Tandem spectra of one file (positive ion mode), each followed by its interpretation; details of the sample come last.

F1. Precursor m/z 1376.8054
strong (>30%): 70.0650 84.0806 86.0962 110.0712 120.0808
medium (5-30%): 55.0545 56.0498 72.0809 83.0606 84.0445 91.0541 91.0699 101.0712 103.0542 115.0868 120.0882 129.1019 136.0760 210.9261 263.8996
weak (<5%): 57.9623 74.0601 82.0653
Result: Best ion formula, uncertain: C62H111N15NaO18+. This ion alone may not settle the call. Estimated probability 0.52. RT = 5.0 min.
Fragment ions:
- m/z 136.0760 C8H10NO+
- m/z 129.1019 C6H13N2O+
- m/z 120.0808 C8H10N+
- m/z 115.0868 C5H11N2O+
- m/z 110.0712 C5H8N3+
- m/z 103.0542 C8H7+
- m/z 101.0712 C4H9N2O+
- m/z 91.0541 C7H7+
- m/z 86.0962 C5H12N+
- m/z 84.0806 C5H10N+
- m/z 84.0445 C4H6NO+
- m/z 83.0606 C4H7N2+
- m/z 82.0653 C5H8N+
- m/z 74.0601 C3H8NO+
- m/z 72.0809 C4H10N+
- m/z 70.0650 C4H8N+
- m/z 56.0498 C3H6N+
- m/z 55.0545 C4H7+

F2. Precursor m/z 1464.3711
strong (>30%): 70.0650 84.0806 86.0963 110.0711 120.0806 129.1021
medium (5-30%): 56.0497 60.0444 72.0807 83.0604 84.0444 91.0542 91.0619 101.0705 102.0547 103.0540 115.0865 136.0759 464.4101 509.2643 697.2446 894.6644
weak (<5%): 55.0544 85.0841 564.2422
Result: Low-mass fragments fit 136.0759 C8H10NO+, 129.1021 C6H13N2O+, 120.0806 C8H10N+, 115.0865 C5H11N2O+, 110.0711 C5H8N3+, 103.0540 C8H7+, 102.0547 C4H8NO2+, 101.0705 C4H9N2O+, 91.0542 C7H7+, 86.0963 C5H12N+, 84.0806 C5H10N+, 84.0444 C4H6NO+, 83.0604 C4H7N2+, 72.0807 C4H10N+, 70.0650 C4H8N+, 60.0444 C2H6NO+, 56.0497 C3H6N+. Possible markers: 136.0759 (tyrosine immonium), 120.0806 (phenylalanine immonium), 110.0711 (histidine immonium). No formula scored well. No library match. RT = 5.0 min

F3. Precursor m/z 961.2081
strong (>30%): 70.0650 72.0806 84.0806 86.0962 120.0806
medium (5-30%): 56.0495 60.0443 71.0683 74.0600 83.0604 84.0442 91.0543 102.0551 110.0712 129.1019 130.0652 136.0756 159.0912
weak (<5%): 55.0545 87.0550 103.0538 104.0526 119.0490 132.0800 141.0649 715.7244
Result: Low-mass fragments fit 159.0912 C10H11N2+, 136.0756 C8H10NO+, 130.0652 C9H8N+, 129.1019 C6H13N2O+, 120.0806 C8H10N+, 110.0712 C5H8N3+, 102.0551 C4H8NO2+, 91.0543 C7H7+, 86.0962 C5H12N+, 84.0806 C5H10N+, 84.0442 C4H6NO+, 83.0604 C4H7N2+, 74.0600 C3H8NO+, 72.0806 C4H10N+, 70.0650 C4H8N+, 60.0443 C2H6NO+, 56.0495 C3H6N+. Possible markers: 136.0756 (tyrosine immonium), 120.0806 (phenylalanine immonium), 110.0712 (histidine immonium). No formula scored well. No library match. RT = 5.0 min

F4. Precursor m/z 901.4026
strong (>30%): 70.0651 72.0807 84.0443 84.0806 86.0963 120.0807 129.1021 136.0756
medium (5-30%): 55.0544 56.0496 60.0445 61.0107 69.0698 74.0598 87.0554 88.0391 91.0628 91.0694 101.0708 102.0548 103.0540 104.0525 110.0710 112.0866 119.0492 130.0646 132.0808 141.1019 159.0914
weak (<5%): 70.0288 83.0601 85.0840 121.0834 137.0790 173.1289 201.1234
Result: Low-mass fragments fit 159.0914 C10H11N2+, 141.1019 C7H13N2O+, 136.0756 C8H10NO+, 132.0808 C9H10N+, 130.0646 C9H8N+, 129.1021 C6H13N2O+, 120.0807 C8H10N+, 112.0866 C5H10N3+, 110.0710 C5H8N3+, 103.0540 C8H7+, 102.0548 C4H8NO2+, 101.0708 C4H9N2O+, 88.0391 C3H6NO2+, 87.0554 C3H7N2O+, 86.0963 C5H12N+, 84.0806 C5H10N+, 84.0443 C4H6NO+, 74.0598 C3H8NO+, 72.0807 C4H10N+, 70.0651 C4H8N+, 69.0698 C5H9+, 60.0445 C2H6NO+, 56.0496 C3H6N+, 55.0544 C4H7+. Possible markers: 159.0914 (tryptophan immonium), 136.0756 (tyrosine immonium), 120.0807 (phenylalanine immonium). No formula scored well. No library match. RT = 5.0 min

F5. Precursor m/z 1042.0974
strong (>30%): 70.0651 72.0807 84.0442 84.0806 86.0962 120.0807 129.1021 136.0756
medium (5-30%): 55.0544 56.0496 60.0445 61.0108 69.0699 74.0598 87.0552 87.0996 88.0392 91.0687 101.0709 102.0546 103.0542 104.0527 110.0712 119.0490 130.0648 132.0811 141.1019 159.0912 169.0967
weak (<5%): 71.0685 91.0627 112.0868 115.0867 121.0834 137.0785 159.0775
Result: Low-mass fragments fit 169.0967 C8H13N2O2+, 159.0912 C10H11N2+, 141.1019 C7H13N2O+, 136.0756 C8H10NO+, 130.0648 C9H8N+, 129.1021 C6H13N2O+, 120.0807 C8H10N+, 110.0712 C5H8N3+, 103.0542 C8H7+, 102.0546 C4H8NO2+, 101.0709 C4H9N2O+, 88.0392 C3H6NO2+, 87.0552 C3H7N2O+, 86.0962 C5H12N+, 84.0806 C5H10N+, 84.0442 C4H6NO+, 74.0598 C3H8NO+, 72.0807 C4H10N+, 70.0651 C4H8N+, 69.0699 C5H9+, 60.0445 C2H6NO+, 56.0496 C3H6N+, 55.0544 C4H7+. Possible markers: 159.0912 (tryptophan immonium), 136.0756 (tyrosine immonium), 130.0648 (indole methylene). No formula scored well. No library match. RT = 5.0 min

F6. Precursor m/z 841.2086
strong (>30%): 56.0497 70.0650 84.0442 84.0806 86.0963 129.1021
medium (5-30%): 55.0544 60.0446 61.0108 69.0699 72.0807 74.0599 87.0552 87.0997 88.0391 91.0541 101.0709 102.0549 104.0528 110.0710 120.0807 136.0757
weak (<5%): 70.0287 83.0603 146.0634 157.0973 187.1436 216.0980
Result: Low-mass fragments fit 136.0757 C8H10NO+, 129.1021 C6H13N2O+, 120.0807 C8H10N+, 110.0710 C5H8N3+, 102.0549 C4H8NO2+, 101.0709 C4H9N2O+, 91.0541 C7H7+, 88.0391 C3H6NO2+, 87.0552 C3H7N2O+, 86.0963 C5H12N+, 84.0806 C5H10N+, 84.0442 C4H6NO+, 74.0599 C3H8NO+, 72.0807 C4H10N+, 70.0650 C4H8N+, 69.0699 C5H9+, 60.0446 C2H6NO+, 56.0497 C3H6N+, 55.0544 C4H7+. Possible markers: 120.0807 (phenylalanine immonium), 86.0963 (leucine or isoleucine immonium), 84.0806 (lysine or pipecolate immonium). No formula scored well. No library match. RT = 5.0 min

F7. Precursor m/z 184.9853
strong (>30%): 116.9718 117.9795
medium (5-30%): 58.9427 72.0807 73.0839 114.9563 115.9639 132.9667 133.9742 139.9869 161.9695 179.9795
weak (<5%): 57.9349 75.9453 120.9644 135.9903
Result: Reads as inorganic or metal-containing ion. Estimated probability 0.80. RT = 5.0 min

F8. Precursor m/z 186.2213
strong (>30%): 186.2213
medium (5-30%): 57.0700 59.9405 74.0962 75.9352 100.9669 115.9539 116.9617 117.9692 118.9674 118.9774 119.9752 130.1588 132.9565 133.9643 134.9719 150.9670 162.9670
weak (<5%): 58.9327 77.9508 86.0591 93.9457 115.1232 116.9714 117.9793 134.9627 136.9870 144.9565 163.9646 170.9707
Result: The ion is C12H28N+. RT = 5.1 min

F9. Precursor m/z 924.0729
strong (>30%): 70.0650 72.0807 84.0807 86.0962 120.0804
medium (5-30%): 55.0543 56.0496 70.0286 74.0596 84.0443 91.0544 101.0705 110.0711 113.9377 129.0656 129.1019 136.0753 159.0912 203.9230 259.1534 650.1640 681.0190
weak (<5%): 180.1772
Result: Low-mass fragments fit 159.0912 C10H11N2+, 136.0753 C8H10NO+, 129.1019 C6H13N2O+, 129.0656 C5H9N2O2+, 120.0804 C8H10N+, 110.0711 C5H8N3+, 101.0705 C4H9N2O+, 91.0544 C7H7+, 86.0962 C5H12N+, 84.0807 C5H10N+, 84.0443 C4H6NO+, 74.0596 C3H8NO+, 72.0807 C4H10N+, 70.0650 C4H8N+, 70.0286 C3H4NO+, 56.0496 C3H6N+, 55.0543 C4H7+. Possible markers: 136.0753 (tyrosine immonium), 120.0804 (phenylalanine immonium), 110.0711 (histidine immonium). No formula scored well. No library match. RT = 5.1 min

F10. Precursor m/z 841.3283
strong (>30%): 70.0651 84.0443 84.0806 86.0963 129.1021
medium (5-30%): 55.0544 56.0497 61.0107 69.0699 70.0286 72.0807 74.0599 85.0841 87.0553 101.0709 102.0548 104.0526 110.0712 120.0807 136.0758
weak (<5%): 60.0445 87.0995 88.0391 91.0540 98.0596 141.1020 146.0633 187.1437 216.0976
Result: Low-mass fragments fit 136.0758 C8H10NO+, 129.1021 C6H13N2O+, 120.0807 C8H10N+, 110.0712 C5H8N3+, 102.0548 C4H8NO2+, 101.0709 C4H9N2O+, 87.0553 C3H7N2O+, 86.0963 C5H12N+, 84.0806 C5H10N+, 84.0443 C4H6NO+, 74.0599 C3H8NO+, 72.0807 C4H10N+, 70.0651 C4H8N+, 70.0286 C3H4NO+, 69.0699 C5H9+, 56.0497 C3H6N+, 55.0544 C4H7+. Possible markers: 120.0807 (phenylalanine immonium), 86.0963 (leucine or isoleucine immonium), 84.0806 (lysine or pipecolate immonium). No formula scored well. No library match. RT = 5.1 min

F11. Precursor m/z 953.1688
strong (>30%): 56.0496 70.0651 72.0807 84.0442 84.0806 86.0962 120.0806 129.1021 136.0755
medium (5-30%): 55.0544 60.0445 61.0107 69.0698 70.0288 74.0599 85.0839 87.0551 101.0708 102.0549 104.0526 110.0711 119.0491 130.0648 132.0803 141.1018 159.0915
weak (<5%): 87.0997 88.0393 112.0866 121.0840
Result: Low-mass fragments fit 159.0915 C10H11N2+, 141.1018 C7H13N2O+, 136.0755 C8H10NO+, 132.0803 C9H10N+, 130.0648 C9H8N+, 129.1021 C6H13N2O+, 120.0806 C8H10N+, 110.0711 C5H8N3+, 102.0549 C4H8NO2+, 101.0708 C4H9N2O+, 87.0551 C3H7N2O+, 86.0962 C5H12N+, 84.0806 C5H10N+, 84.0442 C4H6NO+, 74.0599 C3H8NO+, 72.0807 C4H10N+, 70.0651 C4H8N+, 70.0288 C3H4NO+, 69.0698 C5H9+, 60.0445 C2H6NO+, 56.0496 C3H6N+, 55.0544 C4H7+. Possible markers: 136.0755 (tyrosine immonium), 120.0806 (phenylalanine immonium), 110.0711 (histidine immonium). No formula scored well. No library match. RT = 5.1 min

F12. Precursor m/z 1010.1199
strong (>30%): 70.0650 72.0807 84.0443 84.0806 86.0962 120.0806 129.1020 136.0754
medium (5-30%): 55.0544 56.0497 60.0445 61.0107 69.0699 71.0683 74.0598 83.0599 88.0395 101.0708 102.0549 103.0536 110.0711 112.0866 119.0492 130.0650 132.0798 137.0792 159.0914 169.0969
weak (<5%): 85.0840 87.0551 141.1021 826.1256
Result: Low-mass fragments fit 169.0969 C8H13N2O2+, 159.0914 C10H11N2+, 136.0754 C8H10NO+, 130.0650 C9H8N+, 129.1020 C6H13N2O+, 120.0806 C8H10N+, 112.0866 C5H10N3+, 110.0711 C5H8N3+, 103.0536 C8H7+, 102.0549 C4H8NO2+, 101.0708 C4H9N2O+, 88.0395 C3H6NO2+, 86.0962 C5H12N+, 84.0806 C5H10N+, 84.0443 C4H6NO+, 83.0599 C4H7N2+, 74.0598 C3H8NO+, 72.0807 C4H10N+, 70.0650 C4H8N+, 69.0699 C5H9+, 60.0445 C2H6NO+, 56.0497 C3H6N+, 55.0544 C4H7+. Possible markers: 159.0914 (tryptophan immonium), 136.0754 (tyrosine immonium), 120.0806 (phenylalanine immonium). No formula scored well. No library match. RT = 5.1 min

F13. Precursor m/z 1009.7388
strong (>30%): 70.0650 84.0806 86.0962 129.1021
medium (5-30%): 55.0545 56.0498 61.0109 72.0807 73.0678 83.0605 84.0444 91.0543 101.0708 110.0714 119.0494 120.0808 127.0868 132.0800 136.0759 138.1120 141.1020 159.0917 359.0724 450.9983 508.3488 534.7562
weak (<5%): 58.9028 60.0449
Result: Low-mass fragments fit 159.0917 C10H11N2+, 141.1020 C7H13N2O+, 136.0759 C8H10NO+, 129.1021 C6H13N2O+, 127.0868 C6H11N2O+, 120.0808 C8H10N+, 110.0714 C5H8N3+, 101.0708 C4H9N2O+, 91.0543 C7H7+, 86.0962 C5H12N+, 84.0806 C5H10N+, 84.0444 C4H6NO+, 83.0605 C4H7N2+, 72.0807 C4H10N+, 70.0650 C4H8N+, 56.0498 C3H6N+, 55.0545 C4H7+. Possible markers: 136.0759 (tyrosine immonium), 120.0808 (phenylalanine immonium), 110.0714 (histidine immonium). No formula scored well. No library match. RT = 5.1 min

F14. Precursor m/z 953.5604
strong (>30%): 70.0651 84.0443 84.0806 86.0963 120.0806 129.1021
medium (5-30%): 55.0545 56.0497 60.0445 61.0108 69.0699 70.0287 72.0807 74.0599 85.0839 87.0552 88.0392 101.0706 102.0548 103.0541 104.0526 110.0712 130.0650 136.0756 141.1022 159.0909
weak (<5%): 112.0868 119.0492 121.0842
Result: Low-mass fragments fit 141.1022 C7H13N2O+, 136.0756 C8H10NO+, 130.0650 C9H8N+, 129.1021 C6H13N2O+, 120.0806 C8H10N+, 110.0712 C5H8N3+, 103.0541 C8H7+, 102.0548 C4H8NO2+, 101.0706 C4H9N2O+, 88.0392 C3H6NO2+, 87.0552 C3H7N2O+, 86.0963 C5H12N+, 84.0806 C5H10N+, 84.0443 C4H6NO+, 74.0599 C3H8NO+, 72.0807 C4H10N+, 70.0651 C4H8N+, 70.0287 C3H4NO+, 69.0699 C5H9+, 60.0445 C2H6NO+, 56.0497 C3H6N+, 55.0545 C4H7+. Possible markers: 136.0756 (tyrosine immonium), 120.0806 (phenylalanine immonium), 110.0712 (histidine immonium). No formula scored well. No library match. RT = 5.1 min

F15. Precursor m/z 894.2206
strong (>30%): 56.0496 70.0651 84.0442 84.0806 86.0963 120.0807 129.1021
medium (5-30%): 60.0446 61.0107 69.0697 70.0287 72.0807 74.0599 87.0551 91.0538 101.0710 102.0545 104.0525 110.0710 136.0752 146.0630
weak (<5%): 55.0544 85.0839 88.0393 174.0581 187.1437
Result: Low-mass fragments fit 136.0752 C8H10NO+, 129.1021 C6H13N2O+, 120.0807 C8H10N+, 110.0710 C5H8N3+, 102.0545 C4H8NO2+, 101.0710 C4H9N2O+, 91.0538 C7H7+, 87.0551 C3H7N2O+, 86.0963 C5H12N+, 84.0806 C5H10N+, 84.0442 C4H6NO+, 74.0599 C3H8NO+, 72.0807 C4H10N+, 70.0651 C4H8N+, 70.0287 C3H4NO+, 69.0697 C5H9+, 60.0446 C2H6NO+, 56.0496 C3H6N+. Possible markers: 120.0807 (phenylalanine immonium), 86.0963 (leucine or isoleucine immonium), 84.0806 (lysine or pipecolate immonium). No formula scored well. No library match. RT = 5.1 min

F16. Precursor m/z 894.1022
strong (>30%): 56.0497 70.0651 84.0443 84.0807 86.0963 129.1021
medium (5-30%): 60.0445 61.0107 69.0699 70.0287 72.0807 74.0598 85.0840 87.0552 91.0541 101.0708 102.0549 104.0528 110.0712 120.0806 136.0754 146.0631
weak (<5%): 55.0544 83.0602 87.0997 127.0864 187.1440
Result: Low-mass fragments fit 136.0754 C8H10NO+, 129.1021 C6H13N2O+, 120.0806 C8H10N+, 110.0712 C5H8N3+, 102.0549 C4H8NO2+, 101.0708 C4H9N2O+, 91.0541 C7H7+, 87.0552 C3H7N2O+, 86.0963 C5H12N+, 84.0807 C5H10N+, 84.0443 C4H6NO+, 74.0598 C3H8NO+, 72.0807 C4H10N+, 70.0651 C4H8N+, 70.0287 C3H4NO+, 69.0699 C5H9+, 60.0445 C2H6NO+, 56.0497 C3H6N+. Possible markers: 120.0806 (phenylalanine immonium), 86.0963 (leucine or isoleucine immonium), 84.0807 (lysine or pipecolate immonium). No formula scored well. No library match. RT = 5.1 min

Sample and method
Sample origin: Mus musculus
Mass spectrometer: Q Exactive
Study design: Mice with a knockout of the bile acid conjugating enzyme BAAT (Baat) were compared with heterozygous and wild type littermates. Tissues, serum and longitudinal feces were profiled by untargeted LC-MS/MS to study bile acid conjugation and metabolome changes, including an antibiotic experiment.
Run details: material: gallbladder; extract: 70% methanol
Data set: BAAT knockout mouse metabolome
Keywords: Mouse, bile acid, BAAT
